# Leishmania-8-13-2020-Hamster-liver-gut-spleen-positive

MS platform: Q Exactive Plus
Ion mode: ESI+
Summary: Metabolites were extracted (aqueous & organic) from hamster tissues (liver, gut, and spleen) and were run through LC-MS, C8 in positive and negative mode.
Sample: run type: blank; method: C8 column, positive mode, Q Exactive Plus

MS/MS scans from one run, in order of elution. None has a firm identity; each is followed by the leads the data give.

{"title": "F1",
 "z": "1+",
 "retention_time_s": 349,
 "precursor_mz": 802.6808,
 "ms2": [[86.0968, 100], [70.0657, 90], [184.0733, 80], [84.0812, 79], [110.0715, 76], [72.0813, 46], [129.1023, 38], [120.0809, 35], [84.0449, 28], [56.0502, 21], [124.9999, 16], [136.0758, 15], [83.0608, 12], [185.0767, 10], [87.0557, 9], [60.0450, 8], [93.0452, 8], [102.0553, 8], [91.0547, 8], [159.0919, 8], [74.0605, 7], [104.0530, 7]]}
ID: Low-mass fragments fit 86.0968 C5H12N+, 84.0812 C5H10N+, 70.0657 C4H8N+.

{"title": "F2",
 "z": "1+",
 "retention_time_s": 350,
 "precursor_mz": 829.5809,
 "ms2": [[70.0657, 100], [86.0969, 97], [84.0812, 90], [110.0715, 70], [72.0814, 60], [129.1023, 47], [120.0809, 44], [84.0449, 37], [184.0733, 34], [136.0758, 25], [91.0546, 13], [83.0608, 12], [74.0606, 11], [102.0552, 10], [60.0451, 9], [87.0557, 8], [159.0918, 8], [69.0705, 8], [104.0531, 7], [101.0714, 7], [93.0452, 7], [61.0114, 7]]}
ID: Low-mass fragments fit 86.0969 C5H12N+, 84.0812 C5H10N+, 70.0657 C4H8N+.

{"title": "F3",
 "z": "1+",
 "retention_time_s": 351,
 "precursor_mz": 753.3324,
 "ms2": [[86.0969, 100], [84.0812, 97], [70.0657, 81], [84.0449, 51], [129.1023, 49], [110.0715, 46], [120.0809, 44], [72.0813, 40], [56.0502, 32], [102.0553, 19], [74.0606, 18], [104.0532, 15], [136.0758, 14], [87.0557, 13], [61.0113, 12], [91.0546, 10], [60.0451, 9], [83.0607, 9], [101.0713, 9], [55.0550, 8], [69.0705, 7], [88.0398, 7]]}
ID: Low-mass fragments fit 86.0969 C5H12N+, 84.0812 C5H10N+, 70.0657 C4H8N+. Formula candidates: C30H53N6O14S+ (score 0.10, explains 100%).

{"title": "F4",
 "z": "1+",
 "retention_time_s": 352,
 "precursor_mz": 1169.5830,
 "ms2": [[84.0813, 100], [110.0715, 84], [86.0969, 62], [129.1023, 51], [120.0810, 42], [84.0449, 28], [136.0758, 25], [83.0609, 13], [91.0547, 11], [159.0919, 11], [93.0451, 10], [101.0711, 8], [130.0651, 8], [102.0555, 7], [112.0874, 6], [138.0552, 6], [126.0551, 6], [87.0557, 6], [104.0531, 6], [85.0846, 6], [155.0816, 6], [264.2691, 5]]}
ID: Low-mass fragments fit 110.0715 C5H8N3+, 86.0969 C5H12N+, 84.0813 C5H10N+.

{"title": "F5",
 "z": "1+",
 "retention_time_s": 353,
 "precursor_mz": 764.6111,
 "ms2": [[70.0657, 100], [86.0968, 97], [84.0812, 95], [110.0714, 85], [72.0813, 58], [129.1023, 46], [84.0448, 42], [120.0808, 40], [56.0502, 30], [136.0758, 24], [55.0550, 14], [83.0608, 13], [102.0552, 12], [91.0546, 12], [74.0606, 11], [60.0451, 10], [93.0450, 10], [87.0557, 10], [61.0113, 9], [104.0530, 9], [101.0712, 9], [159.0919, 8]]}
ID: Low-mass fragments fit 86.0968 C5H12N+, 84.0812 C5H10N+, 70.0657 C4H8N+.

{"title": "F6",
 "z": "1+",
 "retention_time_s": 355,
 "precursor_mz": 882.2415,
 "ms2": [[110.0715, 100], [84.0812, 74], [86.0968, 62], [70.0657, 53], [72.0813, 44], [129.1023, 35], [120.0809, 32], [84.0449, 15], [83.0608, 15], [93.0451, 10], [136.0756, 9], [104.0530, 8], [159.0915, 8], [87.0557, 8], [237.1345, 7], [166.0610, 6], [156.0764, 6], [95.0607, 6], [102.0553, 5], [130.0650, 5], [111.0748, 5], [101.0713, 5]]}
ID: Low-mass fragments fit 110.0715 C5H8N3+, 86.0968 C5H12N+, 84.0812 C5H10N+.

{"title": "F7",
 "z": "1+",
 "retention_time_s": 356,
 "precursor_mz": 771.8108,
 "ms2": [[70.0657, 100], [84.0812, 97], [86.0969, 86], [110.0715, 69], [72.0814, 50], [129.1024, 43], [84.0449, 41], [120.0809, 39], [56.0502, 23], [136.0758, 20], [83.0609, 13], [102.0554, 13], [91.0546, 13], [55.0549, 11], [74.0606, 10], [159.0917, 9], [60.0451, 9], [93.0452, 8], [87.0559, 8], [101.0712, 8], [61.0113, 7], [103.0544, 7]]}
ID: Low-mass fragments fit 86.0969 C5H12N+, 84.0812 C5H10N+, 70.0657 C4H8N+.

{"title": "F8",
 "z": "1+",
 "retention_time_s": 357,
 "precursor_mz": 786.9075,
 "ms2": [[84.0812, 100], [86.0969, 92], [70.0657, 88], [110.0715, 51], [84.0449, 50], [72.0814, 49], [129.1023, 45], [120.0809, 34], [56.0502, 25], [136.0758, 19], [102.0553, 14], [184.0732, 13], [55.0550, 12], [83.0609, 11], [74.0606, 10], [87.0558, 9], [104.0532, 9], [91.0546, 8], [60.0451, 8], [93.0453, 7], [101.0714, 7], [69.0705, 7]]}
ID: Low-mass fragments fit 86.0969 C5H12N+, 84.0812 C5H10N+, 70.0657 C4H8N+.

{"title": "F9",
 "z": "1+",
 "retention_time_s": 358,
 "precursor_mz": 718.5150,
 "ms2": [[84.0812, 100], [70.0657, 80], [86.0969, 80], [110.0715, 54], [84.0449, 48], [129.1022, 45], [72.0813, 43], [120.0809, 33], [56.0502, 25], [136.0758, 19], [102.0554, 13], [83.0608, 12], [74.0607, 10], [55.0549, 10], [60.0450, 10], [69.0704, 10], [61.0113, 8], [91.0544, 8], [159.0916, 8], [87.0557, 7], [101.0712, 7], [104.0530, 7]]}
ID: Low-mass fragments fit 86.0969 C5H12N+, 84.0812 C5H10N+, 70.0657 C4H8N+.

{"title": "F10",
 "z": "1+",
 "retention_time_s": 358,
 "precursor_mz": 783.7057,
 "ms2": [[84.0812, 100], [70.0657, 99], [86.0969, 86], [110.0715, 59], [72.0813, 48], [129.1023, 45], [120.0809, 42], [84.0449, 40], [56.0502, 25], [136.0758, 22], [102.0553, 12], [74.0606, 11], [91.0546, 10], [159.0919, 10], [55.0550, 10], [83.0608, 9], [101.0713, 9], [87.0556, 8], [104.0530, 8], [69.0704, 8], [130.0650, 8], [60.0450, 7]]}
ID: Low-mass fragments fit 86.0969 C5H12N+, 84.0812 C5H10N+, 70.0657 C4H8N+.

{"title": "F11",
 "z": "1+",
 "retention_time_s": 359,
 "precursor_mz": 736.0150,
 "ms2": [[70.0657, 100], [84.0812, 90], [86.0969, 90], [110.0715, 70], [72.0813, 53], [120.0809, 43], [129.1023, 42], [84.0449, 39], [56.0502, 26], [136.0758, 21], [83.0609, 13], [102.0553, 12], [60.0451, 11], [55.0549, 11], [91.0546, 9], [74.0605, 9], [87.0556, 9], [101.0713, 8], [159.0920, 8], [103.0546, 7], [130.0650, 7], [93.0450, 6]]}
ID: Low-mass fragments fit 86.0969 C5H12N+, 84.0812 C5H10N+, 70.0657 C4H8N+.

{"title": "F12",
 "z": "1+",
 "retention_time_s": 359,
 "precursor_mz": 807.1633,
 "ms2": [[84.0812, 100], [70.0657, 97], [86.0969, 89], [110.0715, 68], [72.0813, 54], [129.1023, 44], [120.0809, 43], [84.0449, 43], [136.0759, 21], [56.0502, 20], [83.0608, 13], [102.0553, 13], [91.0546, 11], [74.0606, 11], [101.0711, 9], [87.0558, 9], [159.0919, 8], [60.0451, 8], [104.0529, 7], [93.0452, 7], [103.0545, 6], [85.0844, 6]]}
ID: Low-mass fragments fit 86.0969 C5H12N+, 84.0812 C5H10N+, 70.0657 C4H8N+.

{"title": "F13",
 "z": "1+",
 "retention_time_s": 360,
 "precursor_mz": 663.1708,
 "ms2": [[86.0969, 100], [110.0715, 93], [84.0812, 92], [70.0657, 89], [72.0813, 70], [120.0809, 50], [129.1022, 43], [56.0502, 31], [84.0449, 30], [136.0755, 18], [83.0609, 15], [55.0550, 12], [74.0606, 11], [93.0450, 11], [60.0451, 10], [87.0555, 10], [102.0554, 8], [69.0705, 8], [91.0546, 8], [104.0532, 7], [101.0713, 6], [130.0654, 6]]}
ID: Low-mass fragments fit 110.0715 C5H8N3+, 86.0969 C5H12N+, 84.0812 C5H10N+.

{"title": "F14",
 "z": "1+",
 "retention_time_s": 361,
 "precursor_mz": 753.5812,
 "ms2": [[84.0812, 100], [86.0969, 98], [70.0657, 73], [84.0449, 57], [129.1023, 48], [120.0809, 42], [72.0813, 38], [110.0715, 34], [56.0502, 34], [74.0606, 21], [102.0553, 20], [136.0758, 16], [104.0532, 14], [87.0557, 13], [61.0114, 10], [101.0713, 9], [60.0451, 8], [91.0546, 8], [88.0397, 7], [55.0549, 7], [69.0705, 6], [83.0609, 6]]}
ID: Low-mass fragments fit 86.0969 C5H12N+, 84.0812 C5H10N+, 70.0657 C4H8N+.

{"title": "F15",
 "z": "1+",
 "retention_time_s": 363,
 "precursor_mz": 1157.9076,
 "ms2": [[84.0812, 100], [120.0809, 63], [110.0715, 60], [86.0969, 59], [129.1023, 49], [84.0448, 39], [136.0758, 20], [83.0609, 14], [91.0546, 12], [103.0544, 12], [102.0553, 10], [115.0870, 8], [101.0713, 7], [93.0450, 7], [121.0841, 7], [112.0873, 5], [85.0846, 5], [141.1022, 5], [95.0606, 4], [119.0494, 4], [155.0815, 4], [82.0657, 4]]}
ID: Low-mass fragments fit 120.0809 C8H10N+, 110.0715 C5H8N3+, 84.0812 C5H10N+.
